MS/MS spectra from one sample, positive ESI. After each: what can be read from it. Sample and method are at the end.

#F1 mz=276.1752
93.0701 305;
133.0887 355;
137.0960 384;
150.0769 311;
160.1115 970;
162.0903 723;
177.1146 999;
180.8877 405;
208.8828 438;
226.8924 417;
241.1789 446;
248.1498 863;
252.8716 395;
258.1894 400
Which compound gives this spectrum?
Small ions: 93.0701 C7H9+. Elutes at 3.8 min.

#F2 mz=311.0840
65.0392 59 C5H5+;
68.0501 57 C4H6N+;
92.0498 228 C6H6N+;
108.0446 472 C6H6NO+;
110.0602 52 C6H8NO+;
127.0502 37 C5H7N2O2+;
154.0610 62 C6H8N3O2+;
155.0688 39;
156.0112 370 C6H6NO2S+;
156.0766 583 C6H10N3O2+;
173.0582 66 C9H7N3O+•;
218.0227 56 C6H8N3O4S+ loss of C6H7N;
245.1028 96 C12H13N4O2+ loss of H2O2S;
311.0801 999 precursor
What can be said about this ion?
Likely Sulfadimethoxine, COc1cc(NS(=O)(=O)c2ccc(N)cc2)nc(OC)n1 (C12H14N4O4S, [M+H]+). Class: Benzene and substituted derivatives. Elutes at 3.8 min.
Chance of each structure for C12H14N4O4S [M+H]+: Sulfadimethoxine, COc1cc(NS(=O)(=O)c2ccc(N)cc2)nc(OC)n1: 79%; sulphamoprine, COc1cc(OC)nc(NS(=O)(=O)c2ccc(N)cc2)n1: 9%; Sulfadoxine, COc1ncnc(NS(=O)(=O)c2ccc(N)cc2)c1OC: 5%; not listed: 7%

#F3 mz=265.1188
81.0704 469 C6H9+;
93.0703 764 C7H9+;
95.0495 695 C6H7O+;
95.0858 522 C7H11+;
99.0444 713 C5H7O2+;
105.0702 595 C8H9+;
107.0858 475 C8H11+;
109.0651 646 C7H9O+;
119.0856 570 C9H11+;
131.0855 459 C10H11+;
135.0805 546 C9H11O+;
145.0646 499 C10H9O+;
205.1220 518;
247.1321 999
Which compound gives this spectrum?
The ion is C13H17N2O4+. This scan alone may not settle the call. Elutes at 3.8 min.

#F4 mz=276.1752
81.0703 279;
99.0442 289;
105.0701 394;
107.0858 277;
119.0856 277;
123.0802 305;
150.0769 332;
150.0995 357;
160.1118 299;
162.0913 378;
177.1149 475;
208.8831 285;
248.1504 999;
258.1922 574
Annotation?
Small ions: 119.0856 C9H11+, 105.0701 C8H9+, 81.0703 C6H9+. Elutes at 3.8 min.

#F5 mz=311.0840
65.0392 50 C5H5+;
68.0500 54 C4H6N+;
92.0498 230 C6H6N+;
108.0446 440 C6H6NO+;
110.0602 48 C6H8NO+;
127.0502 31 C5H7N2O2+;
154.0610 61 C6H8N3O2+;
155.0688 40;
156.0112 362 C6H6NO2S+;
156.0766 556 C6H10N3O2+;
173.0582 61 C9H7N3O+•;
218.0227 60 C6H8N3O4S+ loss of C6H7N;
245.1028 96 C12H13N4O2+ loss of H2O2S;
311.0801 999 precursor
Identity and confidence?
Likely Sulfadimethoxine, COc1cc(NS(=O)(=O)c2ccc(N)cc2)nc(OC)n1 (C12H14N4O4S, [M+H]+). Elutes at 3.8 min.
Chance of each structure for C12H14N4O4S [M+H]+: Sulfadimethoxine, COc1cc(NS(=O)(=O)c2ccc(N)cc2)nc(OC)n1: 79%; sulphamoprine, COc1cc(OC)nc(NS(=O)(=O)c2ccc(N)cc2)n1: 9%; Sulfadoxine, COc1ncnc(NS(=O)(=O)c2ccc(N)cc2)c1OC: 5%; not listed: 7%

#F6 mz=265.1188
81.0703 688 C6H9+;
93.0703 999 C7H9+;
95.0494 849 C6H7O+;
95.0859 574 C7H11+;
99.0444 849 C5H7O2+;
105.0702 727 C8H9+;
109.0650 548 C7H9O+;
119.0857 710 C9H11+;
121.0649 588 C8H9O+;
145.0647 604 C10H9O+;
145.1012 541 C11H13+;
173.0597 564 C11H9O2+ loss of C2H8N2O2;
205.1220 581;
247.1320 965
Which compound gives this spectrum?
Likely Phenylacetylglutamine, NC(=O)CCC(NC(=O)Cc1ccccc1)C(=O)O (C13H16N2O4, [M+H]+). Class: Carboxylic acids and derivatives. This scan alone may not settle the call. Elutes at 3.8 min.
Chance of each structure for C13H16N2O4 [M+H]+: Phenylacetylglutamine, NC(=O)CCC(NC(=O)Cc1ccccc1)C(=O)O: 75%; not listed: 25%

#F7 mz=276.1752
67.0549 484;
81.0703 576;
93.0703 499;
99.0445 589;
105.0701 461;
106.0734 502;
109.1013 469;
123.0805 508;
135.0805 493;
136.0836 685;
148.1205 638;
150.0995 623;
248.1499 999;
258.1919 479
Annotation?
Small ions: 109.1013 C8H13+, 105.0701 C8H9+, 93.0703 C7H9+, 81.0703 C6H9+, 67.0549 C5H7+. Elutes at 3.8 min.

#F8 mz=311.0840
65.0392 53 C5H5+;
68.0501 52 C4H6N+;
92.0498 230 C6H6N+;
108.0446 442 C6H6NO+;
110.0602 48 C6H8NO+;
127.0502 35 C5H7N2O2+;
154.0610 56 C6H8N3O2+;
155.0689 39;
156.0112 359 C6H6NO2S+;
156.0766 580 C6H10N3O2+;
173.0583 63 C9H7N3O+•;
218.0226 62 C6H8N3O4S+ loss of C6H7N;
245.1029 102 C12H13N4O2+ loss of H2O2S;
311.0802 999 precursor
Which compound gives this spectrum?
Likely Sulfadimethoxine, COc1cc(NS(=O)(=O)c2ccc(N)cc2)nc(OC)n1 (C12H14N4O4S, [M+H]+). Elutes at 3.8 min.
Chance of each structure for C12H14N4O4S [M+H]+: Sulfadimethoxine, COc1cc(NS(=O)(=O)c2ccc(N)cc2)nc(OC)n1: 79%; sulphamoprine, COc1cc(OC)nc(NS(=O)(=O)c2ccc(N)cc2)n1: 9%; Sulfadoxine, COc1ncnc(NS(=O)(=O)c2ccc(N)cc2)c1OC: 5%; not listed: 7%

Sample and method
Source given for the study: chemicals
Instrument: Q Exactive Plus
Dose: 0.05 uM
Time: 10080 min
Material: cyclobenzaprine
Setting: Metal surface
Dataset: Swabbing Project Massive Documents data
